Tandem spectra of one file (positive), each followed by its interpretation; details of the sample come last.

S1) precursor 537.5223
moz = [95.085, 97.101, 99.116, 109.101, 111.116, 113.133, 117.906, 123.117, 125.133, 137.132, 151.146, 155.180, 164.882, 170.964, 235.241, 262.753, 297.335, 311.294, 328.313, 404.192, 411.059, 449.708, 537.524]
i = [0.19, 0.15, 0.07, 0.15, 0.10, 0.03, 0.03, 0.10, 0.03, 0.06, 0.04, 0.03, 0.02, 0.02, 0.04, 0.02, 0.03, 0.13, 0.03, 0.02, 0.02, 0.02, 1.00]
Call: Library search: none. Candidate ion formulas, none certain: C35H69O3+, score 0.75. If right, neutral C35H68O3, [M+H]+. If C35H69O3+: assigned ions: 311.294 C20H39O2+, 235.241 C17H31+, 155.180 C11H23+, 137.132 C10H17+, 123.117 C9H15+, 113.133 C8H17+, 111.116 C8H15+, 109.101 C8H13+, 99.116 C7H15+, 97.101 C7H13+, 95.085 C7H11+. Eluted at 29.9 min.

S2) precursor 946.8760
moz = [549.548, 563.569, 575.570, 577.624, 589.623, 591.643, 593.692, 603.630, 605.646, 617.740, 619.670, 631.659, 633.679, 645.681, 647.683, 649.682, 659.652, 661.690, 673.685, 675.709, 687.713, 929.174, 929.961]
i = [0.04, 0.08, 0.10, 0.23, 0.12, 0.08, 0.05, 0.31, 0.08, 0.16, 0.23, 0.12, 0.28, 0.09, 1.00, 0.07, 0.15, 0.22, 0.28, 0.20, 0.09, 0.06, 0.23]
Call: Ion formula probably C60H116NO6+. Eluted at 29.9 min.

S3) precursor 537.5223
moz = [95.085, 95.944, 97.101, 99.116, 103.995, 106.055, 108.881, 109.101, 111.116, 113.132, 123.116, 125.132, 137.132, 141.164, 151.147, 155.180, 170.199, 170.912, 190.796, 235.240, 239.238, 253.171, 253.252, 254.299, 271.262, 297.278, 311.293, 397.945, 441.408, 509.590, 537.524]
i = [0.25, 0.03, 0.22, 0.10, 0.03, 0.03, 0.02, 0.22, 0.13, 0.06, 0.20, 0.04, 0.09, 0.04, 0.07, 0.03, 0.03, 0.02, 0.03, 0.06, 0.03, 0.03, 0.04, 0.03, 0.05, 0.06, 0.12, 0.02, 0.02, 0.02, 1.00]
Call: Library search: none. Candidate ion formulas, none certain: C35H69O3+, score 0.85. If right, neutral C35H68O3, [M+H]+. If C35H69O3+: peaks explained: 311.293 C20H39O2+, 297.278 C19H37O2+, 271.262 C17H35O2+, 253.252 C17H33O+, 235.240 C17H31+, 155.180 C11H23+, 151.147 C11H19+, 141.164 C10H21+, 137.132 C10H17+, 125.132 C9H17+, 123.116 C9H15+, 113.132 C8H17+, 111.116 C8H15+, 109.101 C8H13+, 99.116 C7H15+, 97.101 C7H13+, 95.085 C7H11+. Eluted at 30.1 min.

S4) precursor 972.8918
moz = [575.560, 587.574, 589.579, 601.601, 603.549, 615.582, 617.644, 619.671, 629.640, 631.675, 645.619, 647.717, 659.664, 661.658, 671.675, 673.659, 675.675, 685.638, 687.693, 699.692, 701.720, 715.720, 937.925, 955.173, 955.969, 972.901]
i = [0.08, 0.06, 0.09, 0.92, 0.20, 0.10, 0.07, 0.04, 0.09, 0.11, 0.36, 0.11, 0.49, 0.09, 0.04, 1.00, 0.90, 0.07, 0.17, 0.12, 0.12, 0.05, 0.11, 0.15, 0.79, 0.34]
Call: Ion formula probably C62H118NO6+. Eluted at 30.0 min.

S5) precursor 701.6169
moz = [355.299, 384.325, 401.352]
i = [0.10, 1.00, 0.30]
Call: [M+H]+ of C44H80N2O4; a weak lead is CCCCCCC(O)CCCCCCCCCCC(=O)NCc1cccc(CNC(=O)CCCCCCCCCCC(O)CCCCCC)c1 or something close to it. Estimated probability 0.53. Eluted at 30.1 min.
Peak formulas, by exact mass: 401.352 C26H45N2O+; 384.325 C26H42NO+; 355.299 C25H39O+
Candidates for C44H80N2O4 [M+H]+, with the chance of each: CCCCCCC(O)CCCCCCCCCCC(=O)NCc1cccc(CNC(=O)CCCCCCCCCCC(O)CCCCCC)c1, p=0.53; other, p=0.47

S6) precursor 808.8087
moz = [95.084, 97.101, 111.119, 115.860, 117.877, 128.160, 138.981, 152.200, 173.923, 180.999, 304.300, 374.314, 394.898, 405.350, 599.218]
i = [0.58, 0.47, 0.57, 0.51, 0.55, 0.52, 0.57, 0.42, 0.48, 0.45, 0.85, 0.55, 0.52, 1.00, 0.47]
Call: Ion formula probably C52H106NO4+. Eluted at 30.0 min.

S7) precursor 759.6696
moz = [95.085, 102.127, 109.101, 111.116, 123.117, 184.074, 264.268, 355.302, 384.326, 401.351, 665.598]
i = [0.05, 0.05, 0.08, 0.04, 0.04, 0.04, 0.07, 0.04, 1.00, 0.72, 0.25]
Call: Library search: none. Formula: undetermined. Small ions: 109.101 C8H13+, 102.127 C6H16N+. Eluted at 30.1 min.

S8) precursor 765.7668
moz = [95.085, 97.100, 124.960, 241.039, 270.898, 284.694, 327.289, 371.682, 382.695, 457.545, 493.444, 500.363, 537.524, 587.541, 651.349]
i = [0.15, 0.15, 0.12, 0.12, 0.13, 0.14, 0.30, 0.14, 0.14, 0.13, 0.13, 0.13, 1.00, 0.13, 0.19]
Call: Ion formula probably C50H101O4+. Estimated probability 0.55. Eluted at 30.0 min.
Peak formulas, by exact mass: 537.524 C35H69O3+; 327.289 C20H39O3+; 97.100 C7H13+; 95.085 C7H11+

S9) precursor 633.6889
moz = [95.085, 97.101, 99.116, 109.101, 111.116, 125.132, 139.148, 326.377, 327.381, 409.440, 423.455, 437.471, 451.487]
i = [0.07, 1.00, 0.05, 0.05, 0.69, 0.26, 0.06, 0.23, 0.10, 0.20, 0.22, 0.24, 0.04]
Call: C44H89O+; most likely C44H88O as [M+H]+. No structure assigned. Estimated probability 0.86. Eluted at 30.1 min.
Peak formulas, by exact mass: 451.487 C31H63O+; 437.471 C30H61O+; 423.455 C29H59O+; 409.440 C28H57O+; 139.148 C10H19+; 125.132 C9H17+; 111.116 C8H15+; 109.101 C8H13+; 99.116 C7H15+; 97.101 C7H13+; 95.085 C7H11+
Candidates for C44H88O [M+H]+, with the chance of each: 2-dotetracontyloxirane, CCCCCCCCCCCCCCCCCCCCCCCCCCCCCCCCCCCCCCCCCCC1CO1, p=0.04; tetratetracontan-22-one, CCCCCCCCCCCCCCCCCCCCCCC(=O)CCCCCCCCCCCCCCCCCCCCC, p=0.04; other, p=0.92

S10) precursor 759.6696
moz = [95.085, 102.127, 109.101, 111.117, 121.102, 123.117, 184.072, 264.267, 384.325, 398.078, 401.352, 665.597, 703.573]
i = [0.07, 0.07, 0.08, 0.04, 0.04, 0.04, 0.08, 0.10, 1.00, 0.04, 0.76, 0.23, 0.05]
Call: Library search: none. Formula: undetermined. Small ions: 109.101 C8H13+, 102.127 C6H16N+, 95.085 C7H11+. Eluted at 29.9 min.

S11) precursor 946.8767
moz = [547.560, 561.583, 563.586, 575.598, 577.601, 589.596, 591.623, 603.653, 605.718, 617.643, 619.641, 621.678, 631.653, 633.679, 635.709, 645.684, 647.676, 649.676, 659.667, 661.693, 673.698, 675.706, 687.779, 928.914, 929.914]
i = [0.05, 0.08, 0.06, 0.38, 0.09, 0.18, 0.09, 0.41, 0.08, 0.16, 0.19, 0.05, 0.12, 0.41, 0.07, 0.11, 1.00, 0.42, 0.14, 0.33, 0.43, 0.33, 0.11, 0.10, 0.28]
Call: Ion formula probably C60H116NO6+. Eluted at 30.1 min.

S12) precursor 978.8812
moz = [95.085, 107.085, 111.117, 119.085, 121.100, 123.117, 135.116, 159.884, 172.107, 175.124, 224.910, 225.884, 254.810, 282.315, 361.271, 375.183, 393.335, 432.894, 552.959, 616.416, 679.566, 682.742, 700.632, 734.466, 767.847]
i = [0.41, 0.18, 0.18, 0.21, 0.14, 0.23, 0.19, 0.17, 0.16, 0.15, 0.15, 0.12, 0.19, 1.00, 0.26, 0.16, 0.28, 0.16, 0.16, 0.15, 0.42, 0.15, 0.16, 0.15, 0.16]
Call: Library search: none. Formula: undetermined. Small ions: 172.107 C7H14N3O2+, 135.116 C10H15+, 123.117 C9H15+, 119.085 C9H11+, 111.117 C8H15+, 107.085 C8H11+, 95.085 C7H11+. Eluted at 30.0 min.

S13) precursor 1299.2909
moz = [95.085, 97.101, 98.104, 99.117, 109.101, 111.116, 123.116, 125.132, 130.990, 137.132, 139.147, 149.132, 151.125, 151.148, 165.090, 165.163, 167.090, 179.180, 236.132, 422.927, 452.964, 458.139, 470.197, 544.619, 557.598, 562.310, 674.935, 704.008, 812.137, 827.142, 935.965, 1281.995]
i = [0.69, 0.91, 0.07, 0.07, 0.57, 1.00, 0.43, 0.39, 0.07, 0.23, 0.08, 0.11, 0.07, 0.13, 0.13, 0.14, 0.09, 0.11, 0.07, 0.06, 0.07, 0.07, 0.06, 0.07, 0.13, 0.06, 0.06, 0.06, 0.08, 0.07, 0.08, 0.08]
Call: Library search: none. Formula: undetermined. Small ions: 165.163 C12H21+, 151.148 C11H19+, 149.132 C11H17+, 139.147 C10H19+, 137.132 C10H17+, 125.132 C9H17+, 123.116 C9H15+, 111.116 C8H15+, 109.101 C8H13+, 99.117 C7H15+, 97.101 C7H13+, 95.085 C7H11+. Eluted at 29.8 min.

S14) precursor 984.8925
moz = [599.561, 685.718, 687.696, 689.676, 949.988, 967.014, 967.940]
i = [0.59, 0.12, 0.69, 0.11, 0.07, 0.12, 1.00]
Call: Ion formula probably C63H118NO6+. Estimated probability 0.72. Eluted at 29.9 min.
Peak formulas, by exact mass: 689.676 C46H89O3+; 687.696 C47H91O2+; 685.718 C48H93O+

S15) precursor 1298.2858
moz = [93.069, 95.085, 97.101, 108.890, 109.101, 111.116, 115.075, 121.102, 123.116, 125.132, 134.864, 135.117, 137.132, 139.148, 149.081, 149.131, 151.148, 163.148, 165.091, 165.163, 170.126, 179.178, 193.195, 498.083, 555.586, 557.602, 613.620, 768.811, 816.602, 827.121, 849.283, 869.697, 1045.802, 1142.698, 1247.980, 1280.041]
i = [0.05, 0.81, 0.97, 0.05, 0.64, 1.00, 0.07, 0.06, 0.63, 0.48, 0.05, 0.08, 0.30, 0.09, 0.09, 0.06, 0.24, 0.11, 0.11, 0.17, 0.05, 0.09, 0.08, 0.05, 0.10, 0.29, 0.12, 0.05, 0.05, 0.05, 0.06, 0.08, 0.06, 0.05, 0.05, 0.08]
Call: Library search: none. Formula: undetermined. Small ions: 165.163 C12H21+, 163.148 C12H19+, 151.148 C11H19+, 139.148 C10H19+, 137.132 C10H17+, 135.117 C10H15+, 125.132 C9H17+, 123.116 C9H15+, 121.102 C9H13+, 111.116 C8H15+, 109.101 C8H13+, 97.101 C7H13+, 95.085 C7H11+, 93.069 C7H9+. Eluted at 29.9 min.

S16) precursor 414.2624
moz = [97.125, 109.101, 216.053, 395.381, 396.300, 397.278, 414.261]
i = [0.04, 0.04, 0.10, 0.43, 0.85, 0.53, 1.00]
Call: The ion is C25H36NO4+. A better scan would help confirm this. Much of the strong signal is not assigned to this ion. Eluted at 30.2 min.

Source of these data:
Source given for the study: soil microbial community
MS platform: LTQ Orbitrap Velos Pro
Study design: Arid grassland soil was dried at 45 C for 7 days to simulate summer drought, then wet to 19% water content. The soil lipidome was profiled over the first 180 min after wet-up, compared with the dry soil at 0 min.
Time: 0 min after wet-up
Treatment: dry soil, no rewetting
Material: arid grassland soil
Method: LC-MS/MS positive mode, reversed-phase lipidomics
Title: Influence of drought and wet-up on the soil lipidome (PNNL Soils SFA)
